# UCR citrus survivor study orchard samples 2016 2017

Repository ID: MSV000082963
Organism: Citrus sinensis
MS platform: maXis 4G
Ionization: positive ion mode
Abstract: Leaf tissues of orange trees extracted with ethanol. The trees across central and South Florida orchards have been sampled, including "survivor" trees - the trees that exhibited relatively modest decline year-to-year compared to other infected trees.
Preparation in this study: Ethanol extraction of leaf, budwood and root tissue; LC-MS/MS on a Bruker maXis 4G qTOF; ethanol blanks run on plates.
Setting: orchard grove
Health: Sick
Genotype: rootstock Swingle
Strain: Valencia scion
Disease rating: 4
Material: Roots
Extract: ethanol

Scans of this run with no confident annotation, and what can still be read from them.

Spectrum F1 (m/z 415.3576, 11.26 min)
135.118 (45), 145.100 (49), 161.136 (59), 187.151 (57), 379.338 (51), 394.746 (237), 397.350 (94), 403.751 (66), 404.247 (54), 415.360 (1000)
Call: Composition C28H47O2+; not identified further. This scan alone may not settle the call.

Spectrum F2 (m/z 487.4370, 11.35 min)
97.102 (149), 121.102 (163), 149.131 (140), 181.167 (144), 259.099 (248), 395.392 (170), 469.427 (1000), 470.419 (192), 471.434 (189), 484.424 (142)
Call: Neutral losses: H2O to 469.427. Tentative formulas, best first: C30H55N4O+ (score 0.59, explains 19%). Top candidate: [M+H]+ of C30H54N4O. Under C30H55N4O+: fragment formulas: 469.427 C30H53N4+, 121.102 C9H13+.

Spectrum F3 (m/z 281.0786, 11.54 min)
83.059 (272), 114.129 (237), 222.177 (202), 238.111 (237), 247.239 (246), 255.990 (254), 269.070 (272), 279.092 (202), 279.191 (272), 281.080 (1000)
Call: Composition C15H14NaO4+; not identified further. Another ion of the same compound would help confirm this. Some main peaks are unassigned, so the spectrum may be mixed.

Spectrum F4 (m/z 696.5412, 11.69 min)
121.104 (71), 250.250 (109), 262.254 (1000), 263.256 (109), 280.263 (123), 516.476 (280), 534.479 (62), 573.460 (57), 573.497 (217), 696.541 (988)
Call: Composition C40H74NO8+; not identified further.

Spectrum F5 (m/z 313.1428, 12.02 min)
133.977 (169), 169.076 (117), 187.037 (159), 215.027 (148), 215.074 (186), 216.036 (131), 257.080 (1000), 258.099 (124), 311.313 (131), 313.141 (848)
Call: Neutral losses: C4H8 to 257.080.

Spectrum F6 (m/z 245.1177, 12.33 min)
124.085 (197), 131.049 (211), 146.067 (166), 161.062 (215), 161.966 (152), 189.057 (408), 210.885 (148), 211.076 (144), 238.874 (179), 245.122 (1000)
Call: Unknown.

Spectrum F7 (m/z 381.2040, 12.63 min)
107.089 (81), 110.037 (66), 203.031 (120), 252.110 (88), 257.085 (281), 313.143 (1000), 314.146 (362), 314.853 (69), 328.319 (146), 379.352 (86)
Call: Best ion formula, uncertain: C22H30NaO4+.

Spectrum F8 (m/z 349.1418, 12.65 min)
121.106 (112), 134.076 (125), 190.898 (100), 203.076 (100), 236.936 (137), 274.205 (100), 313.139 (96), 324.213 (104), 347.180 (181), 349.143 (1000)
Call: Best ion formula, uncertain: C20H22NaO4+. Another ion of the same compound would help confirm this.

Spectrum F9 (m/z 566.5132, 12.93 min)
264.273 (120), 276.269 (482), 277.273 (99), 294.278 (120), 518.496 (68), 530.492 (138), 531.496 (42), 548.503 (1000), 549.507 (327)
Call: Best ion formula, uncertain: C35H68NO4+. This scan alone may not settle the call.

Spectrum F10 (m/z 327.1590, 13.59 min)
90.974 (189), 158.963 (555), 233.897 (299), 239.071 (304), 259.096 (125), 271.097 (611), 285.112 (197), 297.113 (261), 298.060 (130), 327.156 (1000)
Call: Neutral losses: C3H6 to 285.112, C4H8 to 271.097, C5H8 to 259.096.

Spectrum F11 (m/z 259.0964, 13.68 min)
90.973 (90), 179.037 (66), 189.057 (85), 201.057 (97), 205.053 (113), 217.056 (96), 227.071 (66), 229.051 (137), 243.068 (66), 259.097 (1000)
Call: Composition C15H15O4+; not identified further.

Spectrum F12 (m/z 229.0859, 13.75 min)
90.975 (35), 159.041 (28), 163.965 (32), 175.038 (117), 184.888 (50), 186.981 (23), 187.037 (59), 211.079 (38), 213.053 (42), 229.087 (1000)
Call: Composition C14H13O3+; not identified further.

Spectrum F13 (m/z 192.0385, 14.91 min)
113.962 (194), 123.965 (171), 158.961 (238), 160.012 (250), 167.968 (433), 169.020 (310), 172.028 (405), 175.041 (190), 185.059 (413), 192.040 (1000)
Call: Neutral losses: CH4O to 160.012.

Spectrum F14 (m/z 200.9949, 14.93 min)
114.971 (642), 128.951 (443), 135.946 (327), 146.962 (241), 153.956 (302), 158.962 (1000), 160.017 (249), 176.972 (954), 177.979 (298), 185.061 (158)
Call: Likely inorganic or metal-containing ion. (p = 0.80)

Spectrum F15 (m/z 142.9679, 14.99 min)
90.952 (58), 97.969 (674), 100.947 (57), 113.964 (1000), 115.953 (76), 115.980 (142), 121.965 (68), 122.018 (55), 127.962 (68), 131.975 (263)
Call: Likely inorganic or metal-containing ion. (p = 0.80)
